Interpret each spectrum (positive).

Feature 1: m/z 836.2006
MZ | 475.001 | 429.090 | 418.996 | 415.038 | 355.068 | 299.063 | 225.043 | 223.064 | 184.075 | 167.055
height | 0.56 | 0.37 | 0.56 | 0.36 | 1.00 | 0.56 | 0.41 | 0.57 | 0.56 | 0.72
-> Likely siloxane background ion. Confidence 0.95. Eluted at 535 s.

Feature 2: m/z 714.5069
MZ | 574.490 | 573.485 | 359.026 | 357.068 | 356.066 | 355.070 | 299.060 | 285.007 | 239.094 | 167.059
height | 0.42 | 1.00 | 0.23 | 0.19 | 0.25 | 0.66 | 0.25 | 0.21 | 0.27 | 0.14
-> Ion formula probably C39H73NO8P+. Eluted at 541 s.

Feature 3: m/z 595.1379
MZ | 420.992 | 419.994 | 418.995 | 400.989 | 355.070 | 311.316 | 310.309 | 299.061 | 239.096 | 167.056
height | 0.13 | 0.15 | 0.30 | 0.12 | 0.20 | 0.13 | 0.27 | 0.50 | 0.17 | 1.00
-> Likely siloxane background ion. Confidence 0.95. Eluted at 546 s.

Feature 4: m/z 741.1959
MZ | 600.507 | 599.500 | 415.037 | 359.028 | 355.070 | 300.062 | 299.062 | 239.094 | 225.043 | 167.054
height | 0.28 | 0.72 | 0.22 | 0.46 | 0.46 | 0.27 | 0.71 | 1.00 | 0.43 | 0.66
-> Likely siloxane background ion. Confidence 0.95. Eluted at 569 s.

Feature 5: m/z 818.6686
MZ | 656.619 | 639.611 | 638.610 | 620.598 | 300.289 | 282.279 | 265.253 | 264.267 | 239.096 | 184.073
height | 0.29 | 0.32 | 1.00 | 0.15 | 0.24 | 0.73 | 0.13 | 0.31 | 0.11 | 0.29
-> Ion formula C46H92NO10+; adduct and structure open. Eluted at 569 s.

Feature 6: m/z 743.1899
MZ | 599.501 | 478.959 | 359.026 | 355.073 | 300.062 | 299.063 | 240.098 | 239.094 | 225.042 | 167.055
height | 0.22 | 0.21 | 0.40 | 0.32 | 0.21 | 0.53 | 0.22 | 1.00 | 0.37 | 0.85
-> Unknown. Eluted at 570 s.

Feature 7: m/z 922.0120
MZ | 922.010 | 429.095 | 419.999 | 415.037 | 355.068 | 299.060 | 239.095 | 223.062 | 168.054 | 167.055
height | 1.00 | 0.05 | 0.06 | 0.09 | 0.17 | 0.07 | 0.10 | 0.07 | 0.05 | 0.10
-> Likely siloxane background ion. This scan alone may not settle the call. Confidence 0.92. Eluted at 590 s.

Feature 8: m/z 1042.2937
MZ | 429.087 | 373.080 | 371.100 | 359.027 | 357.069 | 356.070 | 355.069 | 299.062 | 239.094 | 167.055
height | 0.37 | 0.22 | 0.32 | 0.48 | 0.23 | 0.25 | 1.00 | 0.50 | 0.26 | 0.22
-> Likely siloxane background ion. Confidence 0.95. Eluted at 605 s.

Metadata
Source given for the study: Chordata
Instrument: maXis
Method: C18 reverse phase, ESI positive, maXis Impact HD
Material: feces (bile acid extract)
Animal group: birds
Extract: methanol (100%)
Health: no disease reported
Data set: TEST Bile Acids
Keywords: Bile Acids
